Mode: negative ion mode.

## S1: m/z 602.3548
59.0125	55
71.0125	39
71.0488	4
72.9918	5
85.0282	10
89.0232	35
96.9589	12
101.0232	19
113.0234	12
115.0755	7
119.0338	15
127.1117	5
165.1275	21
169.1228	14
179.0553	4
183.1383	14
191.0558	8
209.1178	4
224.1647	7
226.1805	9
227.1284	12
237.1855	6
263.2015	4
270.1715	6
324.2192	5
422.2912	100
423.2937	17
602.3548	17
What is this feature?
Neutral losses: C6H12O6 to 422.2912. Energy setting: 27.5.

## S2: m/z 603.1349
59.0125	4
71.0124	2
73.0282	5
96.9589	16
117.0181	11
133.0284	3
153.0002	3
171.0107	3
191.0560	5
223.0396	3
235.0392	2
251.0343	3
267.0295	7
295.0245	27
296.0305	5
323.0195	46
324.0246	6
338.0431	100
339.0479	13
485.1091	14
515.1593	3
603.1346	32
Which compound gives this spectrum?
Ion formula probably C28H27O15-. Estimated probability 0.86. Energy setting: 27.5.
Peaks:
603.1346: C28H27O15- (precursor)
485.1091: C24H21O11-
338.0431: C18H10O7-•
191.0560: C7H11O6-

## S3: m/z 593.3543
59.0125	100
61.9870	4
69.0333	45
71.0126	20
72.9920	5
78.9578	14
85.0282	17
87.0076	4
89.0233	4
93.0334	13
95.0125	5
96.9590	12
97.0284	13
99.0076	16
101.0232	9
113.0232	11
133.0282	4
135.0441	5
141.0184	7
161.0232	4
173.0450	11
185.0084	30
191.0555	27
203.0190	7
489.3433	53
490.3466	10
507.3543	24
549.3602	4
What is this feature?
Neutral losses: C3H2O3 to 507.3543. Tentative formulas, best first: C30H49N4O8- (85% of fragment height). Energy setting: 27.5.

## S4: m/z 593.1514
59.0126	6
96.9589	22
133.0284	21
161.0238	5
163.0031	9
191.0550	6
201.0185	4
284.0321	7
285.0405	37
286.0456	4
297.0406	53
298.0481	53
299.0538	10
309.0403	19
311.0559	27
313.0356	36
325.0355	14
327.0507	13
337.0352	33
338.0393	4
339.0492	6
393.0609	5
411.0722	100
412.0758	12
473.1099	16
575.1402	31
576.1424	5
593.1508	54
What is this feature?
[M-H]- of C27H30O15; probably 2''-O-rhamnosylisoorietin, CC1OC(OC2C(c3c(O)cc4oc(-c5ccc(O)c(O)c5)cc(=O)c4c3O)OC(CO)C(O)C2O)C(O)C(O)C1O or a near isomer. Estimated probability 0.89. Energy setting: 27.5.
Peaks:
593.1508: C27H29O15- (precursor)
575.1402: C27H27O14-
473.1099: C23H21O11-
411.0722: C21H15O9-
327.0507: C17H11O7-
325.0355: C17H9O7-
313.0356: C16H9O7-
311.0559: C17H11O6-
309.0403: C17H9O6-
298.0481: C16H10O6-•
297.0406: C16H9O6-
285.0405: C15H9O6-
161.0238: C9H5O3-

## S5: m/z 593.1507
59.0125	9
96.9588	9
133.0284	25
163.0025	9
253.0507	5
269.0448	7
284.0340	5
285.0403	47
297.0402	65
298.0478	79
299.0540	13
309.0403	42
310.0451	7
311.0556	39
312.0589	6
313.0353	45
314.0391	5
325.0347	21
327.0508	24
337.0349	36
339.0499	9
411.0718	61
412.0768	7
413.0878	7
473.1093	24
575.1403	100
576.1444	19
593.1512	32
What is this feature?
[M-H]- of C27H30O15; probably 2''-O-rhamnosylisoorietin, CC1OC(OC2C(c3c(O)cc4oc(-c5ccc(O)c(O)c5)cc(=O)c4c3O)OC(CO)C(O)C2O)C(O)C(O)C1O or a near isomer. Estimated probability 0.89. Energy setting: 27.5.
Peaks:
593.1512: C27H29O15- (precursor)
575.1403: C27H27O14-
473.1093: C23H21O11-
413.0878: C21H17O9-
411.0718: C21H15O9-
327.0508: C17H11O7-
313.0353: C16H9O7-
311.0556: C17H11O6-
309.0403: C17H9O6-
298.0478: C16H10O6-•
297.0402: C16H9O6-
285.0403: C15H9O6-
253.0507: C15H9O4-

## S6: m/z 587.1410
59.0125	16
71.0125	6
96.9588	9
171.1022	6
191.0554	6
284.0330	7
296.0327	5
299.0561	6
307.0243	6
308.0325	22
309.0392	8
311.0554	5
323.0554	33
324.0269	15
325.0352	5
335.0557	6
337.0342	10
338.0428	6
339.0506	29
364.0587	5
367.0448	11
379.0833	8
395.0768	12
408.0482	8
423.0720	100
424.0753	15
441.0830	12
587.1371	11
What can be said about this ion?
Ion formula probably C28H27O14-. Estimated probability 0.85. Energy setting: 27.5.
Peaks:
587.1371: C28H27O14- (precursor)
441.0830: C22H17O10-
423.0720: C22H15O9-
395.0768: C21H15O8-
379.0833: C21H15O7-
339.0506: C18H11O7-
335.0557: C19H11O6-
325.0352: C17H9O7-
299.0561: C16H11O6-
191.0554: C7H11O6-
171.1022: C9H15O3-

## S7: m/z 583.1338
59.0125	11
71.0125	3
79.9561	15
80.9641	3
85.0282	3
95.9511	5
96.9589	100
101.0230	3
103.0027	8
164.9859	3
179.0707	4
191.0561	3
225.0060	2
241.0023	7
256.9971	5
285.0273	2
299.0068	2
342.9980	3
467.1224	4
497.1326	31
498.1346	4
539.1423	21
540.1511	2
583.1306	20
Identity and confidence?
Likely formula C22H32O16S ([M-H]-, ion C22H31O16S-). Energy setting: 27.5.

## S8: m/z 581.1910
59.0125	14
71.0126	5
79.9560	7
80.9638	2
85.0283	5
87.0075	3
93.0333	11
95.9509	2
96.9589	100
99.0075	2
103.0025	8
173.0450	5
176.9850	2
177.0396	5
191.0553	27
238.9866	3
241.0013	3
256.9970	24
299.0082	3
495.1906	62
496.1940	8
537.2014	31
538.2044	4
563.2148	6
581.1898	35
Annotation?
Neutral losses: CO2 to 537.2014, C3H2O3 to 495.1906. Energy setting: 27.5.

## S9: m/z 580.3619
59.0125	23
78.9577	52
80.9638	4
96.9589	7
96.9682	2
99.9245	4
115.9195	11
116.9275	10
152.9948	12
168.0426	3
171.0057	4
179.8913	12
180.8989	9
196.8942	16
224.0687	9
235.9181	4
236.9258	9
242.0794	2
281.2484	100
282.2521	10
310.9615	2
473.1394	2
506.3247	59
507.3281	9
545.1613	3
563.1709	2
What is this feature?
Tentatively the lipid LPC 18:1 (C26H52NO7P, [M+CH3COO]-). The call may need more than this one scan. Estimated probability 0.63. Energy setting: 27.5.
Peaks:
506.3247: C25H49NO7P-
281.2484: C18H33O2-
224.0687: C7H15NO5P-
171.0057: C3H8O6P-

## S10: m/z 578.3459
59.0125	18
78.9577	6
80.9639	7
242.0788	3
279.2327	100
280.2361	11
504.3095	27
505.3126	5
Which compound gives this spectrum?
Tentatively the lipid LPC 18:2 (C26H50NO7P, [M+CH3COO]-). Estimated probability 0.50. Energy setting: 27.5.
Peaks:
504.3095: C25H47NO7P-
279.2327: C18H31O2-

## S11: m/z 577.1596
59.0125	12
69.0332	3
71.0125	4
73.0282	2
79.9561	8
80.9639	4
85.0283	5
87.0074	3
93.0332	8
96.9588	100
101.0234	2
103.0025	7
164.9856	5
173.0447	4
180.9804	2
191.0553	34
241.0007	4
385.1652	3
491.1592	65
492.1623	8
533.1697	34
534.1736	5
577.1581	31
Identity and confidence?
Likely formula C24H34O14S ([M-H]-, ion C24H33O14S-). Energy setting: 27.5.

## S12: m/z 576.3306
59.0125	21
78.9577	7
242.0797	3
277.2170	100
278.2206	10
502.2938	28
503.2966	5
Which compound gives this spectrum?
Likely formula C26H48NO7P ([M+CH3COO]-, ion C28H51NO9P-). Class: Glycerophospholipids. Estimated probability 0.85. Energy setting: 27.5.
Peaks:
502.2938: C25H45NO7P-
277.2170: C18H29O2-

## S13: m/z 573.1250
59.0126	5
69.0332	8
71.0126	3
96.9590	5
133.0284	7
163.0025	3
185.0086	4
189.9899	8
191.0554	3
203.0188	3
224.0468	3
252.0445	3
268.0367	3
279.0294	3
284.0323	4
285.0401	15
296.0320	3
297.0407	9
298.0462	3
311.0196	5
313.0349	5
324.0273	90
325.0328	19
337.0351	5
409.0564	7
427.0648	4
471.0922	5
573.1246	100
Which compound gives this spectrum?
Ion formula probably C27H25O14-. Estimated probability 0.83. Energy setting: 27.5.
Peaks:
573.1246: C27H25O14- (precursor)
409.0564: C21H13O9-
313.0349: C16H9O7-
297.0407: C16H9O6-
285.0401: C15H9O6-
185.0086: C7H5O6-

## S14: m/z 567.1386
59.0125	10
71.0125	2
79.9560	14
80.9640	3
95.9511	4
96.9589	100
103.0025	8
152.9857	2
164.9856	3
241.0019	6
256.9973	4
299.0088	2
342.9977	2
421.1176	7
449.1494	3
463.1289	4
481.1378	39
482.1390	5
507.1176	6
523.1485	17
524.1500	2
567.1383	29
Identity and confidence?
Likely formula C22H32O15S ([M-H]-, ion C22H31O15S-). Energy setting: 27.5.

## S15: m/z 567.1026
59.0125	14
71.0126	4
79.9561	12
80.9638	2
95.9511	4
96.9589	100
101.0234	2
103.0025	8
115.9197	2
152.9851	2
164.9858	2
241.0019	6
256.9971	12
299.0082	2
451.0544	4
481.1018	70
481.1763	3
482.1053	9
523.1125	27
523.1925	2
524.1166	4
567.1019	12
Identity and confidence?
Likely formula C21H28O16S ([M-H]-, ion C21H27O16S-). Energy setting: 27.5.

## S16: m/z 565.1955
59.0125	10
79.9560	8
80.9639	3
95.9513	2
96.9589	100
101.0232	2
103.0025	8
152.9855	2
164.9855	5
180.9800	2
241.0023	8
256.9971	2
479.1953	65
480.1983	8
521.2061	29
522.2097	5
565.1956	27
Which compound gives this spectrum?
Neutral losses: CO2 to 521.2061, C3H2O3 to 479.1953. Energy setting: 27.5.

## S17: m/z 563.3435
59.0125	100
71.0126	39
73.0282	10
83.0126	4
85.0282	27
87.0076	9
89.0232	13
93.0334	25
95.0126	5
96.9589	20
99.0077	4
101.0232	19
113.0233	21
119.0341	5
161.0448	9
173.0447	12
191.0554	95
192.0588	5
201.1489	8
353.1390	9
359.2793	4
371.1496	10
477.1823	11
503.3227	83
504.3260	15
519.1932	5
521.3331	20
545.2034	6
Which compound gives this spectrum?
Neutral losses: C2H2O to 521.3331, C2H4O2 to 503.3227. Energy setting: 27.5.

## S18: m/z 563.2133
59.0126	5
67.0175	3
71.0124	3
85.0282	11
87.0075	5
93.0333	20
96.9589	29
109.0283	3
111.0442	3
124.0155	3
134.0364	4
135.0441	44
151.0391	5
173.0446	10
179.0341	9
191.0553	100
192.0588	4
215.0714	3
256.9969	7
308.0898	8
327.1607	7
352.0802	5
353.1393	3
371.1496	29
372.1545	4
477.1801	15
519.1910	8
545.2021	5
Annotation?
Tentative formulas, best first: C29H31N4O8- (89% of fragment height). Energy setting: 27.5.

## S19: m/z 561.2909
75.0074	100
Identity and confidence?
Ion formula probably C27H45O12-. The call may need more than this one scan. Energy setting: 27.5.

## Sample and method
Source given for the study: Oenanthe javanica
Instrument: Q Exactive
Study: Reference metabolome of Oenanthe javanica, several tissues, redundant spectra removed
